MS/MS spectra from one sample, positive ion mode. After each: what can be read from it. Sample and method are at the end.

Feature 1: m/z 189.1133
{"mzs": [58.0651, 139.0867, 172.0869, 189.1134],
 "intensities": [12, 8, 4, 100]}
C10H13N4+; most likely C10H12N4 as [M+H]+. No structure assigned. Energy setting: 30.
Annotated peaks: 58.0651 C3H8N+ (loss of C7H5N3); 172.0869 C10H10N3+ (loss of NH3); 189.1134 precursor

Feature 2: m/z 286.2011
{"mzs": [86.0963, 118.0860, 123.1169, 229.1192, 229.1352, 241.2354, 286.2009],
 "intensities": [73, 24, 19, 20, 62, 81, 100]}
Low-mass fragments fit 123.1169 C9H15+, 118.0860 C5H12NO2+, 86.0963 C5H12N+. Often a marker: 86.0963 (leucine or isoleucine immonium); isomers are possible. Energy setting: 30.

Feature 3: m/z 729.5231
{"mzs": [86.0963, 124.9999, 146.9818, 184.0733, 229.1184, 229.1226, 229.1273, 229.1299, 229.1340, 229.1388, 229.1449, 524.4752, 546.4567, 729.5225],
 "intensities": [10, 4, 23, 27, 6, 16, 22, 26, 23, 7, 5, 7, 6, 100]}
Tentative composition C38H76NNaO8P+. Likely class: Glycerophospholipids. The selected precursor is its M+1 isotope peak. Energy setting: 30.

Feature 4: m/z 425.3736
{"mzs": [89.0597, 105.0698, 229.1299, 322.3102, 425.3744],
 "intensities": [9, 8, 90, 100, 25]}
[M+H]+ of C25H48N2O3; a weak lead is CCCCCCCCC=CCCCCCCCC(=O)NCCC[N+](C)(C)CC(=O)[O-] or something close to it. Likely class: Carboxylic acids and derivatives. Energy setting: 30.
Candidates for C25H48N2O3 [M+H]+, with the chance of each: CCCCCCCCC=CCCCCCCCC(=O)NCCC[N+](C)(C)CC(=O)[O-], p=0.58; not listed, p=0.42
Annotated peaks: 105.0698 C8H9+; 322.3102 C21H40NO+ (loss of C4H9NO2); 425.3744 precursor

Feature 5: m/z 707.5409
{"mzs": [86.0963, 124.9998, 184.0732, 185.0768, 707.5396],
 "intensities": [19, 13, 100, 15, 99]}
Lipid PC 30:0 (C38H76NO8P, [M+H]+); chains and positions are not fixed. The selected precursor is its M+1 isotope peak. Energy setting: 30.

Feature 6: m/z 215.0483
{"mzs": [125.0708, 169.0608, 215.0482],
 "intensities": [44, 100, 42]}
Tentative composition C8H11N2O3S+. Energy setting: 30.
Annotated peaks: 125.0708 C6H9N2O+ (loss of C2H2O2S); 169.0608 C7H9N2O3+ (loss of CH2S); 215.0482 precursor

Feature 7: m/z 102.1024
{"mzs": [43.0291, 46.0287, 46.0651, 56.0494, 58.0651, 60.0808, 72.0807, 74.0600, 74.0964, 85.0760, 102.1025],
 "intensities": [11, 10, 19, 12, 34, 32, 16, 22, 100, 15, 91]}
C4H12N3+; most likely C4H11N3 as [M+H]+. No structure assigned. Energy setting: 30.

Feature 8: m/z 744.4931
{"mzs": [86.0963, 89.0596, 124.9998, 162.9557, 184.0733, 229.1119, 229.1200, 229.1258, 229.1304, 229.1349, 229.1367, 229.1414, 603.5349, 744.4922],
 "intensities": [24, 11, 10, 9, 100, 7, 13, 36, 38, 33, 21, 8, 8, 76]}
Likely the lipid PC 30:0 (C38H76NO8P, [M+K]+). This ion alone may not settle the call. Energy setting: 30.
Annotated peaks: 86.0963 C5H12N+; 162.9557 C2H5KO4P+; 744.4922 precursor

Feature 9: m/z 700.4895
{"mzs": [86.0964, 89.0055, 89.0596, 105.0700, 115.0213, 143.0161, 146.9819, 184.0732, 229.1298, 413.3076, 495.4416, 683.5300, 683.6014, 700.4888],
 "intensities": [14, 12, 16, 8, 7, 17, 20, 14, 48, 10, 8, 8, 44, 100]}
Likely the lipid PC 28:0 (C36H72NO8P, [M+Na]+). This ion alone may not settle the call. Energy setting: 30.
Annotated peaks: 86.0964 C5H12N+; 105.0700 C8H9+; 146.9819 C2H5NaO4P+; 495.4416 C31H59O4+; 700.4888 precursor

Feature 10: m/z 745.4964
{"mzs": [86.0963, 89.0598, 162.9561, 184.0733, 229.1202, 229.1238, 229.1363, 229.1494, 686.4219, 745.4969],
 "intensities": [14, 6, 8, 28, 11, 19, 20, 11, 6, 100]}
Mass differences fit C3H9N to 686.4219. Low-mass fragments fit 89.0598 C4H9O2+, 86.0963 C5H12N+. Often a marker: 89.0598 (polyethylene glycol unit); isomers are possible. Energy setting: 30.

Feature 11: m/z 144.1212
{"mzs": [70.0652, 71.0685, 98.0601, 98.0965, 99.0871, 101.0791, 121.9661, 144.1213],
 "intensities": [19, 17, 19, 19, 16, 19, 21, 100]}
Composition C7H15N2O+; not identified further. The selected precursor is its M+1 isotope peak. Energy setting: 30.

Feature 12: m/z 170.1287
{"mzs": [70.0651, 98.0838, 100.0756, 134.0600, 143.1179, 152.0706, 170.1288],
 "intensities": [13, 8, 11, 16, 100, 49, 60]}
[M+H]+ of C8H15N3O; best candidate, uncertain: 2-[4-(2-hydroxyethyl)piperazin-1-yl]acetonitrile, N#CCN1CCN(CCO)CC1. Energy setting: 30.
Candidates for C8H15N3O [M+H]+, with the chance of each: 2-[4-(2-hydroxyethyl)piperazin-1-yl]acetonitrile, N#CCN1CCN(CCO)CC1, p=0.52; not listed, p=0.48
Annotated peaks: 70.0651 C4H8N+ (loss of C4H8N2O); 100.0756 C5H10NO+ (loss of C3H6N2); 143.1179 C7H15N2O+ (loss of HCN); 170.1288 precursor

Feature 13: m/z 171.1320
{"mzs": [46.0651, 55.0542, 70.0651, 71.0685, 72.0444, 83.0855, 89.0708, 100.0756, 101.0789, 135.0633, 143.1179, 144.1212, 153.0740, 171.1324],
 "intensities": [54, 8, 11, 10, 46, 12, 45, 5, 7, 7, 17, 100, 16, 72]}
C8H16N3O+; most likely C8H15N3O as [M+H]+. No structure assigned. The selected precursor is its M+1 isotope peak. Energy setting: 30.

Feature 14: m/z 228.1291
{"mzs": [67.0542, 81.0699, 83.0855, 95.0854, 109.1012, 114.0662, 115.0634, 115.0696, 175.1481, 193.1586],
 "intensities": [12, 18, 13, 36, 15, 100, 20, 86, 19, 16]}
Unassigned. Energy setting: 30.

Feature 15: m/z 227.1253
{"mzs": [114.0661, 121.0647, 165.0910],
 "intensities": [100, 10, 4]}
Tentative composition C8H15N6O2+. Energy setting: 30.
Annotated peaks: 114.0661 C4H8N3O+ (loss of C4H7N3O)

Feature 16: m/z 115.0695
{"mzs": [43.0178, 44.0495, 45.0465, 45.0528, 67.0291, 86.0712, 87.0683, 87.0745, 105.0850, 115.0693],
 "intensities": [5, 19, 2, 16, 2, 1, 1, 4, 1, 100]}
C4H8N3O+; most likely C4H7N3O as [M+H]+. No structure assigned. The selected precursor is its M+1 isotope peak. Energy setting: 30.

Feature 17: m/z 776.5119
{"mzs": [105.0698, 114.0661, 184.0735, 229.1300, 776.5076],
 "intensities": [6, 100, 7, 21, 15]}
Low-mass fragments fit 114.0661 C4H8N3O+, 105.0698 C8H9+. Energy setting: 30.

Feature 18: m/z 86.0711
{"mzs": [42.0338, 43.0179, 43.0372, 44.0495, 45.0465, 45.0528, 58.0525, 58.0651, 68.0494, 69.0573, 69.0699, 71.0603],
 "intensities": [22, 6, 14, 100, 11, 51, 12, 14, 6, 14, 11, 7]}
Tentative composition C3H8N3+. Energy setting: 30.
Annotated peaks: 42.0338 C2H4N+ (loss of CH4N2); 44.0495 C2H6N+ (loss of CH2N2)

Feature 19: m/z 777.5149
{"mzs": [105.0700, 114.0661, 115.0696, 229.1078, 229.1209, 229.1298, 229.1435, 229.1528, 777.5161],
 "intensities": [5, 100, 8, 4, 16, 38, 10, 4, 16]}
Low-mass fragments fit 114.0661 C4H8N3O+, 105.0700 C8H9+. Energy setting: 30.

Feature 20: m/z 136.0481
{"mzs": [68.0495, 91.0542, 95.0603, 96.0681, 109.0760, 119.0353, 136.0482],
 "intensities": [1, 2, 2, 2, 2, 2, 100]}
Composition C4H7N3NaO+; not identified further. This ion alone may not settle the call. Energy setting: 30.

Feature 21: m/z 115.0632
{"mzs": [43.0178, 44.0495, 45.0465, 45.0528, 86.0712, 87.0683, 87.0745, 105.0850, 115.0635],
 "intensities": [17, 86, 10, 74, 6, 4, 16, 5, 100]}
Low-mass fragments fit 44.0495 C2H6N+, 43.0178 C2H3O+. Energy setting: 30.

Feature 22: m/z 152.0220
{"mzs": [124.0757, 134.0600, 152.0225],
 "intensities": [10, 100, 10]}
Composition C4H7KN3O+; not identified further. This ion alone may not settle the call. Much of the strong signal is not assigned to this ion. Energy setting: 30.

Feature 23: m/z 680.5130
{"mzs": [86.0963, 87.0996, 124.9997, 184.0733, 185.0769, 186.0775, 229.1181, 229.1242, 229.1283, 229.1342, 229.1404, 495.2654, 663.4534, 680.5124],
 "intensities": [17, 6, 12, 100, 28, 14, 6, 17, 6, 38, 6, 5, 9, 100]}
Lipid PC 28:0 (C36H72NO8P, [M+H]+); chains and positions are not fixed. The selected precursor is its M+2 isotope peak. Energy setting: 30.

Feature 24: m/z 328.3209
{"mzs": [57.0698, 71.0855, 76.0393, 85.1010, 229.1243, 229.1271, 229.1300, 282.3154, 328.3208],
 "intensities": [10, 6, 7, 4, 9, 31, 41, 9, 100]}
Composition C20H42NO2+; not identified further. Energy setting: 30.

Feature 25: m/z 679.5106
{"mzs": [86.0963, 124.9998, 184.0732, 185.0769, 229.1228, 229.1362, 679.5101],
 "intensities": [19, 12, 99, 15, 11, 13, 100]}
Likely the lipid PC 28:0 (C36H72NO8P, [M+H]+). The selected precursor is its M+1 isotope peak. Energy setting: 30.

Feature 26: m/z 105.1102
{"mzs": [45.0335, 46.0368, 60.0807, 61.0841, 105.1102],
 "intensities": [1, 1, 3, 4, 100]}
Composition C5H14NO+; not identified further. The selected precursor is its M+1 isotope peak. Energy setting: 30.

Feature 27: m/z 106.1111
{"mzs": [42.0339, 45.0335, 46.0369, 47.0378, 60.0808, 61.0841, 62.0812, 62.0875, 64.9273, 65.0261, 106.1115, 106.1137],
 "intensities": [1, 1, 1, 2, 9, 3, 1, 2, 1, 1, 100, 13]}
Mass differences fit C3H9N to 47.0378. Low-mass fragments fit 60.0808 C3H10N+. Energy setting: 30.

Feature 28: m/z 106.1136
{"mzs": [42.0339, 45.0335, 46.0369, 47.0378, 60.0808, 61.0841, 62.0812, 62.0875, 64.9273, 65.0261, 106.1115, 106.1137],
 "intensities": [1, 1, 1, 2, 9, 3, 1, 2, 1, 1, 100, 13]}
Composition C5H14NO+; not identified further. The selected precursor is its M+2 isotope peak. Energy setting: 30.

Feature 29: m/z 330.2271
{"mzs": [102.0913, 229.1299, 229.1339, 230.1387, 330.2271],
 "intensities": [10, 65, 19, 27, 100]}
Tentative composition C17H32NO5+. Energy setting: 30.
Candidates for C17H28O5 [M+NH4]+, with the chance of each: Arteether, CCOC1OC2OC3(C)CCC4C(C)CCC(C1C)C24OO3, p=0.10; not listed, p=0.90
Annotated peaks: 102.0913 C5H12NO+; 230.1387 C11H20NO4+ (loss of C6H12O); 330.2271 precursor
